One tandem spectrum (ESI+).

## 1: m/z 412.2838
strong (>30%): 182.1173 [C10H16NO2+] 214.1070 224.1644 [C13H22NO2+ (loss of C13H16O)] 412.2861 [C26H38NO3+ precursor]
medium (5-30%): 69.0699 [C5H9+] 95.0854 [C7H11+] 109.1010 [C8H13+] 119.0853 [C9H11+] 147.1166 [C11H15+] 161.1321 [C12H17+] 168.1015 [C9H14NO2+] 170.1173 [C9H16NO2+] 189.1271 [C13H17O+] 196.0963 [C10H14NO3+] 196.1330 [C11H18NO2+] 200.0915 213.1633 [C16H21+ (loss of C10H17NO3)] 215.1105 217.1585 [C15H21O+ (loss of C11H17NO2)] 222.1482 [C13H20NO2+ (loss of C13H18O)] 225.1642 [C17H21+ (loss of C9H17NO3)] 231.1739 [C16H23O+ (loss of C10H15NO2)] 243.1740 [C17H23O+ (loss of C9H15NO2)] 253.1945 [C19H25+ (loss of C7H13NO3)] 271.2051 [C19H27O+ (loss of C7H11NO2)] 340.2261 [C22H30NO2+ (loss of C4H8O)] 384.2893 [C25H38NO2+ (loss of CO)] 394.2747 [C26H36NO2+ (loss of H2O)]
Annotation: Ion C26H38NO3+, likely [M+H]+ of C26H37NO3; structure open. (p = 0.86). RT 411 s.

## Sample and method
Species: Alternaria
MS platform: Q Exactive
Time: 3 weeks
Material: fungal culture extract
Method: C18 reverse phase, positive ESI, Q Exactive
Extract: ethyl acetate
Title: Chemical and Genetic Fungal Diversity
Repository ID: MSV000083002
